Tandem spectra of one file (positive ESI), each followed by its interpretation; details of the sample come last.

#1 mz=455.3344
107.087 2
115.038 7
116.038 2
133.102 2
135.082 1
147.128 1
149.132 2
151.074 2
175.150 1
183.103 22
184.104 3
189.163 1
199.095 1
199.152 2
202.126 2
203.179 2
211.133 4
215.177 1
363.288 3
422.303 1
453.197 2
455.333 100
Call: Ion formula probably C24H48NaO6+. This scan alone may not settle the call. RT = 430 s

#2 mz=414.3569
86.098 34
87.105 3
87.122 4
97.101 3
109.101 5 C8H13+
121.097 4
132.102 100 C6H14NO2+
133.108 13
135.118 9
137.060 5 C8H9O2+
149.133 9 C11H17+
173.128 4
183.099 4
185.054 3
187.152 3
189.093 5
195.112 4
211.129 6
212.087 3
265.250 7
345.253 4
350.341 5 C23H44NO+ loss of CH2O2 + H2O
Call: Composition C24H48NO4+; not identified further. This scan alone may not settle the call. RT = 431 s

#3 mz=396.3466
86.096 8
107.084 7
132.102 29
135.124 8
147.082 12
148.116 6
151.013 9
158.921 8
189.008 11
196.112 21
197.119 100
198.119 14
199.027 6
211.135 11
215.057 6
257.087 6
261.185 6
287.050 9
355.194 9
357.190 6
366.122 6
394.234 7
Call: Ion formula probably C24H46NO3+. RT = 432 s

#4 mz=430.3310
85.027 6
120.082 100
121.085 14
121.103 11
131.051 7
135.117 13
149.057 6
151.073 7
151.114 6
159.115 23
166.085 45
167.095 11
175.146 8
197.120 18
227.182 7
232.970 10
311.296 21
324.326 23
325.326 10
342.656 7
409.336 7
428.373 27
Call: Composition C27H44NO3+; not identified further. RT = 432 s

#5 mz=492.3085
91.054 3
105.069 4
123.043 5
131.089 3
133.101 5 C10H13+
136.075 21 C8H10NO+
147.043 4 C9H7O2+
159.118 3
165.057 15 C12H7N+•
182.081 5 C9H12NO3+
196.110 5
197.118 47 C11H17O3+
198.123 9
210.126 9
211.133 100 C12H19O3+
212.138 16
269.141 5
355.698 7
356.204 4
442.261 6
482.253 9
483.255 4
Call: C31H42NO4+; most likely C31H41NO4 as [M+H]+. No structure assigned. This scan alone may not settle the call. RT = 433 s

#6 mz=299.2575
81.073 25
91.055 18 C7H7+
95.086 100 C7H11+
96.090 14
97.101 16 C7H13+
105.071 40 C8H9+
107.087 36
109.101 72 C8H13+
119.085 33 C9H11+
121.102 18 C9H13+
123.117 49 C9H15+
133.101 35 C10H13+
135.117 16 C10H15+
141.127 34 C9H17O+
147.116 27 C11H15+
151.115 16
161.138 14
179.178 12
183.171 14
245.227 21 C18H29+ loss of 3 H2O
253.250 19
263.239 12
Call: [M+H]+ of C18H34O3; best candidate, uncertain: 10-Oxooctadecanoic acid, CCCCCCCCC(=O)CCCCCCCCC(=O)O. RT = 434 s.
Possible structures for C18H34O3 [M+H]+ (probability): 10-Oxooctadecanoic acid, CCCCCCCCC(=O)CCCCCCCCC(=O)O (62%); none of these (38%)

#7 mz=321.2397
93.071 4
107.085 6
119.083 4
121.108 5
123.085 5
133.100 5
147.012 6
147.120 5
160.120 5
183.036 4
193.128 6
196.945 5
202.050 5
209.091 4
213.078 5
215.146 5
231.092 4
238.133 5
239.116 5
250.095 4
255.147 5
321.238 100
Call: Composition C18H34NaO3+; not identified further. This ion alone may not settle the call. RT = 435 s

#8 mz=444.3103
91.056 9
95.088 7
107.087 6
119.049 6 C8H7O+
121.056 8
121.095 5
123.043 21 C7H7O2+
136.075 100 C8H10NO+
137.081 18
147.043 9 C9H7O2+
147.118 6 C11H15+
161.134 7
165.054 49 C9H9O3+
166.061 6
175.144 6
182.084 19
201.167 11
211.135 41 C15H17N+•
215.058 9
247.169 7 C16H23O2+
355.260 5
441.300 6
Call: Probably FA 18:2 amide of tyrosine, C27H41NO4, as [M+H]+. RT = 435 s

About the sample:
Organism or sample type: Mus musculus
Instrument: impact
Study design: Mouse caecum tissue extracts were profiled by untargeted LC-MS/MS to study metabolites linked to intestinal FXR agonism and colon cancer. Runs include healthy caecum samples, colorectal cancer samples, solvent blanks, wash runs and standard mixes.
Extract: methanol-water (1:1)
Method: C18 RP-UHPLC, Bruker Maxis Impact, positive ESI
Health: healthy
Material: caecum tissue
Data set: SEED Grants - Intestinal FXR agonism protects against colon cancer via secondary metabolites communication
